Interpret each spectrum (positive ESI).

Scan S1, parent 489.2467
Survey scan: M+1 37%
489.2469 : 1000 "C25H38NaO8+ precursor"
331.2328 : 40
313.2137 : 474 "C19H30NaO2+"
302.7844 : 38
217.0322 : 289 "C6H10NaO7+"
199.0216 : 933 "C6H8NaO6+"
181.0120 : 68
163.0015 : 142
157.0131 : 48 "C6H5O5+"
80.9474 : 43
ID: Likely Androsterone glucuronide, CC12CCC3C(CCC4CC(OC5OC(C(=O)O)C(O)C(O)C5O)CCC43C)C1CCC2=O or a close isomer (C25H38O8, [M+Na]+). Likely class: Steroids and steroid derivatives. (p = 0.89). Retention 12.9 min. Energy setting: 32.
Possible structures for C25H38O8 [M+Na]+ (probability): Androsterone glucuronide, CC12CCC3C(CCC4CC(OC5OC(C(=O)O)C(O)C(O)C5O)CCC43C)C1CCC2=O 0.89; 5alpha-dihydrotestosterone 17-O-(beta-glucuronate), CC12CCC(=O)CC1CCC1C2CCC2(C)C(OC3OC(C(=O)O)C(O)C(O)C3O)CCC12 0.05; something else 0.06

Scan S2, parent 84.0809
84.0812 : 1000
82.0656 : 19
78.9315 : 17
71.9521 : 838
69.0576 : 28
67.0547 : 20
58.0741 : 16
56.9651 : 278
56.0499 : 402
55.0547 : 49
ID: The ion is C5H10N+. The spectrum may be mixed. Retention 12.9 min. Energy setting: 32.

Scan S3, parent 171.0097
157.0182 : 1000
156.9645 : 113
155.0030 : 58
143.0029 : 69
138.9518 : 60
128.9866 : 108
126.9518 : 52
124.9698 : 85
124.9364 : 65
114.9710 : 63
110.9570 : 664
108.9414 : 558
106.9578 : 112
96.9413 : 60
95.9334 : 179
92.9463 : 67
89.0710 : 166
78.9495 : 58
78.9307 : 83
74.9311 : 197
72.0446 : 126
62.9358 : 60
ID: Reads as inorganic or metal-containing ion. (p = 0.80) The spectrum may be mixed. Retention 12.9 min. Energy setting: 32.

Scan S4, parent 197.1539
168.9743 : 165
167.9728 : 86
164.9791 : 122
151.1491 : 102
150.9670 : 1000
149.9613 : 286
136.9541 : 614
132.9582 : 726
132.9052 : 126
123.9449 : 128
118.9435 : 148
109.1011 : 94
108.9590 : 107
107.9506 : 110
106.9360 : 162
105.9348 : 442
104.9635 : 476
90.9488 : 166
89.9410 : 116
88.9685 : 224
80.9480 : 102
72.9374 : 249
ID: Reads as inorganic or metal-containing ion. (p = 0.80) The spectrum may be mixed. Retention 12.9 min. Energy setting: 32.

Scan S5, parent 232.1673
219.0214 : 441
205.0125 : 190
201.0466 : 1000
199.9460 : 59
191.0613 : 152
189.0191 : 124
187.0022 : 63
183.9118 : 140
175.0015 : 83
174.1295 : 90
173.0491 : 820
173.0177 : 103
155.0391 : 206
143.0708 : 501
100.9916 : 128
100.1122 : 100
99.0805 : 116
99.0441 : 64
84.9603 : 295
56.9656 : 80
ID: Fragments with one fitting formula: 143.0708 C7H11O3+, 100.1122 C6H14N+, 99.0805 C6H11O+, 99.0441 C5H7O2+. No confident formula. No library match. The spectrum may be mixed. Retention 13.0 min. Energy setting: 32.

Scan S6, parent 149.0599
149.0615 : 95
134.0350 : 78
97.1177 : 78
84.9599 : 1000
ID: The ion is C9H9O2+. A better scan would help confirm this. Some main peaks are unassigned, so the spectrum may be mixed. The spectrum may be mixed. Retention 13.0 min. Energy setting: 32.

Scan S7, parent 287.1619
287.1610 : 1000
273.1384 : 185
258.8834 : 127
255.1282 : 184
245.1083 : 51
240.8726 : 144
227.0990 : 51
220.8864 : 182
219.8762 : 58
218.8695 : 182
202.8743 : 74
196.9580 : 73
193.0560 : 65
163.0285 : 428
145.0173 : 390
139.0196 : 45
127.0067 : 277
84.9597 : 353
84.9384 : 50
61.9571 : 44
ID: Tentative composition C16H24NaO3+. This ion alone may not settle the call. Some main peaks are unassigned, so the spectrum may be mixed. The spectrum may be mixed. Retention 13.0 min. Energy setting: 32.

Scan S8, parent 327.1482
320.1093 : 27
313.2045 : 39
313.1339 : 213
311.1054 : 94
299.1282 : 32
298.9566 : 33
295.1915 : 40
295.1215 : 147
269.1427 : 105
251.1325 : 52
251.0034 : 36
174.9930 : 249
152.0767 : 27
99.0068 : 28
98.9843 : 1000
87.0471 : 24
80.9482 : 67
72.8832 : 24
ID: Candidate ion formulas, none certain: C13H29O5P2+ 0.25. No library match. The spectrum may be mixed. Retention 13.0 min. Energy setting: 32.

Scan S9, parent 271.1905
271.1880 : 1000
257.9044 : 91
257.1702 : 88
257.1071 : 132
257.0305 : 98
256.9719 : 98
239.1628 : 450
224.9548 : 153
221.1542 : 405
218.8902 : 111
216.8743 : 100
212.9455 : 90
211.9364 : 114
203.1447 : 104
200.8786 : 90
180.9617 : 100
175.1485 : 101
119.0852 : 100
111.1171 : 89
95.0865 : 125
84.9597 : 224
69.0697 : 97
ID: Fragments with one fitting formula: 111.1171 C8H15+, 69.0697 C5H9+. No confident formula. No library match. The spectrum may be mixed. Retention 13.0 min. Energy setting: 32.

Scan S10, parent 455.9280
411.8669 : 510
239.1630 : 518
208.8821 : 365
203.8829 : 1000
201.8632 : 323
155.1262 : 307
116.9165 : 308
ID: Reads as inorganic or metal-containing ion. (p = 0.65) The spectrum may be mixed. Retention 13.0 min. Energy setting: 32.

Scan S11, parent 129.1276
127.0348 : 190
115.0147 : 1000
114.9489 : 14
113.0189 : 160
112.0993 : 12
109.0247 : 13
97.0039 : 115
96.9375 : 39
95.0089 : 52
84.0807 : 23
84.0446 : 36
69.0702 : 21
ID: Likely formula C8H16O ([M+H]+, ion C8H17O+). Some main peaks are unassigned, so the spectrum may be mixed. The spectrum may be mixed. Retention 13.0 min. Energy setting: 32.

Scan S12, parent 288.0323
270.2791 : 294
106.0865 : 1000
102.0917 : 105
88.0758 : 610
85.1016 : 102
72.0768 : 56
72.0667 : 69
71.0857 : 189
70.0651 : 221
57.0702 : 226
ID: Fragments with one fitting formula: 85.1016 C6H13+, 71.0857 C5H11+, 70.0651 C4H8N+, 57.0702 C4H9+. Possible markers: 70.0651 (proline immonium). No confident formula. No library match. The spectrum may be mixed. Retention 13.0 min. Energy setting: 32.

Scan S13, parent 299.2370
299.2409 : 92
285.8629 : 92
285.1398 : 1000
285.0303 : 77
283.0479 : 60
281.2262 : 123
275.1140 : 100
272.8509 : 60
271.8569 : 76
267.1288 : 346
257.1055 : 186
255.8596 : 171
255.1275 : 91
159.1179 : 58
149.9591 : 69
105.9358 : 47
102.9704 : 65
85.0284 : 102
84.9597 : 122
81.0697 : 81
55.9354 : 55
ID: Tentative composition C21H31O+. This spectrum alone may not be enough to confirm it. Some main peaks are unassigned, so the spectrum may be mixed. The spectrum may be mixed. Retention 13.0 min. Energy setting: 32.

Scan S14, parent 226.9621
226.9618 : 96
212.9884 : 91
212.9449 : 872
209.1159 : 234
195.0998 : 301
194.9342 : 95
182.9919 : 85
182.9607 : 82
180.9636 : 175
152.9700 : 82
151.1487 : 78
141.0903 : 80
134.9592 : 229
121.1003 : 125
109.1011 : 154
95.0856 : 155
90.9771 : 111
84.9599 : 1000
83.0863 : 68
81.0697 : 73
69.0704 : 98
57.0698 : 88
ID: No confident formula. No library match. The spectrum may be mixed. Retention 13.1 min. Energy setting: 32.

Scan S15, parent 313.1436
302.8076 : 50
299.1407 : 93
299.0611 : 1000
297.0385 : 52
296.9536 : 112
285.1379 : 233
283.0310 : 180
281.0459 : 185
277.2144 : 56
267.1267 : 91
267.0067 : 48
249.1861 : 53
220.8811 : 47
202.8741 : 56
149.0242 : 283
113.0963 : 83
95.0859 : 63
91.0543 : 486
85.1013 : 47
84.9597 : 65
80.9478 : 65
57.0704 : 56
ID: Reads as siloxane background ion. (p = 0.95) The spectrum may be mixed. Retention 13.1 min. Energy setting: 32.

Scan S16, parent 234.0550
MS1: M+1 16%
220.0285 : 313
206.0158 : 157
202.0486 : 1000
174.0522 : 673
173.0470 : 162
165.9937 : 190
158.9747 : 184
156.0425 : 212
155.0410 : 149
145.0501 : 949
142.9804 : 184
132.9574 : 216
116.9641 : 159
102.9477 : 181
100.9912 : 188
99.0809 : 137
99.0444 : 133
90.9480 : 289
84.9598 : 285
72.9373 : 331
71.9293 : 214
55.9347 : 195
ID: Fragments with one fitting formula: 145.0501 C6H9O4+, 99.0809 C6H11O+, 99.0444 C5H7O2+. No confident formula. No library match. Retention 13.1 min. Energy setting: 32.

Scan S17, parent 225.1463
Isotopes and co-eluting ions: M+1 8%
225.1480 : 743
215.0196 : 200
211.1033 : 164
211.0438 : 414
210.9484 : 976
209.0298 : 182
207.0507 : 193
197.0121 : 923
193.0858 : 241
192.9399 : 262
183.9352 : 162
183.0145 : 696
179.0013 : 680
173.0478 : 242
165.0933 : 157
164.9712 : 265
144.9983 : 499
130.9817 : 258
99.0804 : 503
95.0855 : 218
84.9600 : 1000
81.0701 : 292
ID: Fragments with one fitting formula: 99.0804 C6H11O+. No confident formula. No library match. Retention 13.1 min. Energy setting: 32.

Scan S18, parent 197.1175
197.1188 : 703 "C11H17O3+ precursor"
179.1071 : 556 "C11H15O2+ (H2O lost)"
168.9762 : 40
151.1120 : 167 "C10H15O+ (CH2O2 lost)"
150.9668 : 289
149.9610 : 83
141.0549 : 1000 "C7H9O3+ (C4H8 lost)"
137.0967 : 54 "C9H13O+ (C2H4O2 lost)"
136.9538 : 154
132.9584 : 280
123.0442 : 235 "C7H7O2+ (C4H10O lost)"
118.9429 : 43
113.0600 : 44 "C6H9O2+ (C5H8O lost)"
105.9350 : 123
104.9636 : 160
99.0442 : 145 "C5H7O2+ (C6H10O lost)"
97.0286 : 253 "C5H5O2+"
95.0493 : 85 "C6H7O+"
88.9684 : 81
81.0337 : 48 "C5H5O+"
72.9374 : 76
57.0702 : 196 "C4H9+"
ID: Likely formula C11H16O3 ([M+H]+, ion C11H17O3+). (p = 0.78) The spectrum may be mixed. Retention 13.1 min. Energy setting: 32.

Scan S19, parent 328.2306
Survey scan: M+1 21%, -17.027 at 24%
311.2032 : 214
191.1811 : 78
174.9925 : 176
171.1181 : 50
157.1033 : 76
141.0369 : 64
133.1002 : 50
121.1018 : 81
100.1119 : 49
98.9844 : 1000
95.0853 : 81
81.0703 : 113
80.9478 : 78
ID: Neutral losses: NH3 to 311.2032. Fragments with one fitting formula: 121.1018 C9H13+, 95.0853 C7H11+, 81.0703 C6H9+. No confident formula. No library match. Retention 13.1 min. Energy setting: 32.

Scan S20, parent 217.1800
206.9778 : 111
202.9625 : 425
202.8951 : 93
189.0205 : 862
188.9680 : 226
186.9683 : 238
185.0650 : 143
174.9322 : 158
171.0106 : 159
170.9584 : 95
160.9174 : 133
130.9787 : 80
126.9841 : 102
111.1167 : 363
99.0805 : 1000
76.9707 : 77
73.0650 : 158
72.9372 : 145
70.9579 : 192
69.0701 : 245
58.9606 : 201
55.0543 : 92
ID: Likely formula C12H24O3 ([M+H]+, ion C12H25O3+). The spectrum may be mixed. Retention 13.1 min. Energy setting: 32.

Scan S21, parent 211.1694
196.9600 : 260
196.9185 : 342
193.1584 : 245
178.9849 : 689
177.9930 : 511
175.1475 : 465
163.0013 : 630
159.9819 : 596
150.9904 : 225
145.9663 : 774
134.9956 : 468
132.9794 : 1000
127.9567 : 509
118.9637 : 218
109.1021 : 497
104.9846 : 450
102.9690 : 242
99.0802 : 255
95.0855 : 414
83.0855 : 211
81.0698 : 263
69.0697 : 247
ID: The ion is C13H23O2+. Some main peaks are unassigned, so the spectrum may be mixed. The spectrum may be mixed. Retention 13.1 min. Energy setting: 32.

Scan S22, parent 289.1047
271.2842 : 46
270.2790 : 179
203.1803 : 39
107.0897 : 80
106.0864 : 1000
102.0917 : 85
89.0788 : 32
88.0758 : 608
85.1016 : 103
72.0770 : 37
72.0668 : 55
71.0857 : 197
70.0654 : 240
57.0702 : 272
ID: Fragments with one fitting formula: 106.0864 C4H12NO2+, 102.0917 C5H12NO+, 88.0758 C4H10NO+, 85.1016 C6H13+, 71.0857 C5H11+, 70.0654 C4H8N+, 57.0702 C4H9+. Possible markers: 70.0654 (proline immonium). No confident formula. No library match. The spectrum may be mixed. Retention 13.1 min. Energy setting: 32.

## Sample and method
Sample origin: Homo sapiens
Instrument: Thermo Q Exactive HF-X Orbitrap
Run type: standard
Material: NIST SRM 1950 blood plasma
Sample: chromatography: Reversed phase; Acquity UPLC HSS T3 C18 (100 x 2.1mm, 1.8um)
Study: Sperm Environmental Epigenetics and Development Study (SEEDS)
